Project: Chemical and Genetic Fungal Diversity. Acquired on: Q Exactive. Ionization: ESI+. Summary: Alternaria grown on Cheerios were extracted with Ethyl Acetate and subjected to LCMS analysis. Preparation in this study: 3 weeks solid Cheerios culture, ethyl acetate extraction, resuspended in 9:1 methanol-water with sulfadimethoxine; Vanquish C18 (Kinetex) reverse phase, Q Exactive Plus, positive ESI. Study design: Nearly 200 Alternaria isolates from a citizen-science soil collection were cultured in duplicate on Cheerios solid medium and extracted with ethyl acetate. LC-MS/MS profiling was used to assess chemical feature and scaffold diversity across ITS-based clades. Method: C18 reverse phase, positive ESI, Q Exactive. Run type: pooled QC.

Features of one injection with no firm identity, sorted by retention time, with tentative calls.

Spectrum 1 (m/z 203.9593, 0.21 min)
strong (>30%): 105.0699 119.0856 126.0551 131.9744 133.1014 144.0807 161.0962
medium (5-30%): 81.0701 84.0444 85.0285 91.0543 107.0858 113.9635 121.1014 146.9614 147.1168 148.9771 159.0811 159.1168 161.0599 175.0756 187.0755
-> Unassigned.

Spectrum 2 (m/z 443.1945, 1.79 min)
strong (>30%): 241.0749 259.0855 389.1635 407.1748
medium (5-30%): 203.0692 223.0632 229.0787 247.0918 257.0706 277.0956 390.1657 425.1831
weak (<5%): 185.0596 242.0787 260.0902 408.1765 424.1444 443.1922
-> Mass differences fit 2 H2O to 407.1748, 3 H2O to 389.1635.

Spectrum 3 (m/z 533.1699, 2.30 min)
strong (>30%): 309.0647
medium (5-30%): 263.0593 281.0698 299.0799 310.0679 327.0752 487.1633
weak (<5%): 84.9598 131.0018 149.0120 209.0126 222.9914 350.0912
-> Formula candidates: C24H29N4O8S+ 0.43.

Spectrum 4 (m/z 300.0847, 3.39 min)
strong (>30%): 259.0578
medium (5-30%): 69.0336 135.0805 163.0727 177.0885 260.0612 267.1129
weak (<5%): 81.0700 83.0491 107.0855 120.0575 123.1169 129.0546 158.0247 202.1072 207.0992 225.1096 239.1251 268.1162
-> Fragments with one fitting formula: 135.0805 C9H11O+, 69.0336 C4H5O+.

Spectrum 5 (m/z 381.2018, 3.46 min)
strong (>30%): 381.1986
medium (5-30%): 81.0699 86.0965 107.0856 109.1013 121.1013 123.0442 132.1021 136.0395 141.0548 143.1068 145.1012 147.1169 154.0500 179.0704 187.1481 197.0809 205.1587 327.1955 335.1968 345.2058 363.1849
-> Mass differences fit CH2O2 to 335.1968. Fragments with one fitting formula: 154.0500 C7H8NO3+, 147.1169 C11H15+, 145.1012 C11H13+, 143.1068 C8H15O2+, 141.0548 C7H9O3+, 132.1021 C6H14NO2+, 123.0442 C7H7O2+, 121.1013 C9H13+, 109.1013 C8H13+, 107.0856 C8H11+, 86.0965 C5H12N+, 81.0699 C6H9+. Often a marker: 86.0965 (leucine or isoleucine immonium); isomers are possible.

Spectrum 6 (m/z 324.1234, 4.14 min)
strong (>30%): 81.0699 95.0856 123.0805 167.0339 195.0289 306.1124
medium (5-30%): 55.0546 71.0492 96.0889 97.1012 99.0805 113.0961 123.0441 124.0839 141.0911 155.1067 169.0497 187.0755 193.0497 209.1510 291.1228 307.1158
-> Composition C19H18NO4+; not identified further. A better scan would help confirm this.
Fragment ions: m/z 306.1124 C19H16NO3+ loss of H2O | m/z 193.0497 C10H9O4+ | m/z 187.0755 C12H11O2+ | m/z 169.0497 C8H9O4+ | m/z 167.0339 C8H7O4+ | m/z 123.0805 C8H11O+ | m/z 123.0441 C7H7O2+ | m/z 99.0805 C6H11O+ | m/z 95.0856 C7H11+ | m/z 81.0699 C6H9+ | m/z 71.0492 C4H7O+ | m/z 55.0546 C4H7+

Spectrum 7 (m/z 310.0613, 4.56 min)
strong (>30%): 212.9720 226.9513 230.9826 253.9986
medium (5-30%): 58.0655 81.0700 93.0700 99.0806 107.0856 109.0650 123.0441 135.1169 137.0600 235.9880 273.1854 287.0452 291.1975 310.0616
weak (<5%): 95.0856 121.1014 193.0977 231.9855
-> Likely inorganic or metal-containing ion.

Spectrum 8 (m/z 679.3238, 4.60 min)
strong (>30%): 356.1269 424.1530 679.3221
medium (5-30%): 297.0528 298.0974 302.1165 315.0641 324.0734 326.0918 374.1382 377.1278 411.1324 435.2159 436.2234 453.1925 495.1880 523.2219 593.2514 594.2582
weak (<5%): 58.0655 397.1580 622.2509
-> Fragments with one fitting formula: 58.0655 C3H8N+.

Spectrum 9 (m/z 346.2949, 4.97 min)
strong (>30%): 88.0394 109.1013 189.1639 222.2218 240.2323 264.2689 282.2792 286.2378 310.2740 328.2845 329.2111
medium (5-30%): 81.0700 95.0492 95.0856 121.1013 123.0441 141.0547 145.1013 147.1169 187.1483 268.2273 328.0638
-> Likely formula C19H39NO4 ([M+H]+, ion C19H40NO4+).
Fragment ions: m/z 328.2845 C19H38NO3+ loss of H2O | m/z 310.2740 C19H36NO2+ loss of 2 H2O | m/z 286.2378 C16H32NO3+ loss of C3H8O | m/z 282.2792 C18H36NO+ loss of CH2O2 + H2O | m/z 268.2273 C16H30NO2+ loss of C3H10O2 | m/z 264.2689 C18H34N+ loss of CH6O4 | m/z 240.2323 C15H30NO+ | m/z 189.1639 C14H21+ | m/z 187.1483 C14H19+ | m/z 147.1169 C11H15+ | m/z 145.1013 C11H13+ | m/z 141.0547 C7H9O3+ | m/z 123.0441 C7H7O2+ | m/z 121.1013 C9H13+ | m/z 109.1013 C8H13+ | m/z 95.0856 C7H11+ | m/z 95.0492 C6H7O+ | m/z 88.0394 C3H6NO2+ | m/z 81.0700 C6H9+

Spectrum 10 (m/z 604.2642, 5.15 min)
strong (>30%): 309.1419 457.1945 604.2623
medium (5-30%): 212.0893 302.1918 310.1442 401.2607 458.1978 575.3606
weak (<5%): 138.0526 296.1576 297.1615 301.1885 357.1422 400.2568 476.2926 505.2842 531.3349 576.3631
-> Likely formula C31H39N3O8 ([M+Na]+, ion C31H39N3NaO8+).
Fragment ions: m/z 604.2623 C31H39N3NaO8+ precursor | m/z 476.2926 C29H38N3O3+ | m/z 457.1945 C22H30N2NaO7+ | m/z 357.1422 C17H22N2NaO5+ | m/z 309.1419 C13H22N2NaO5+ | m/z 301.1885 C16H26N2NaO2+ | m/z 296.1576 C12H23N3NaO4+ | m/z 212.0893 C8H15NNaO4+ | m/z 138.0526 C5H9NNaO2+

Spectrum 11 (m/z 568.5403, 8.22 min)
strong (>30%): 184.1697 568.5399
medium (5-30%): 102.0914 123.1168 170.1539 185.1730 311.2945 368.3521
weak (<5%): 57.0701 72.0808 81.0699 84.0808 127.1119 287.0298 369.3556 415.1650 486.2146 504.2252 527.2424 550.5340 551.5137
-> Formula candidates: C34H70N3O3+ 0.82. Top candidate: [M+H]+ of C34H69N3O3. Assuming C34H70N3O3+: fragments: 368.3521 C23H46NO2+, 311.2945 C20H39O2+, 184.1697 C11H22NO+, 170.1539 C10H20NO+, 127.1119 C8H15O+, 123.1168 C9H15+, 102.0914 C5H12NO+.

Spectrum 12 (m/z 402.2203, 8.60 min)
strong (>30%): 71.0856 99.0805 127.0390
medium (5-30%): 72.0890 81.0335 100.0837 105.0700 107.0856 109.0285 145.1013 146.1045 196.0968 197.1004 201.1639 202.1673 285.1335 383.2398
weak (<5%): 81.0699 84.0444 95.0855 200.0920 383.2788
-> Best ion formula, uncertain: C20H33O8+. The selected precursor is its M+1 isotope peak.

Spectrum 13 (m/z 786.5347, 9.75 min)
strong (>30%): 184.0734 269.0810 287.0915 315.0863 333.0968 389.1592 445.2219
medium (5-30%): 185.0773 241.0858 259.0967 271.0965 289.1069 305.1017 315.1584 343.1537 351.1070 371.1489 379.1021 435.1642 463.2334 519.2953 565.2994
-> Not annotated.

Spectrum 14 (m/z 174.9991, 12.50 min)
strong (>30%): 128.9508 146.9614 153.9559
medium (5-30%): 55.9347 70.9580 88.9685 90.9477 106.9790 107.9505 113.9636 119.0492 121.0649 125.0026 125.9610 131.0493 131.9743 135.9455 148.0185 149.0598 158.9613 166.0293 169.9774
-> Likely inorganic or metal-containing ion.
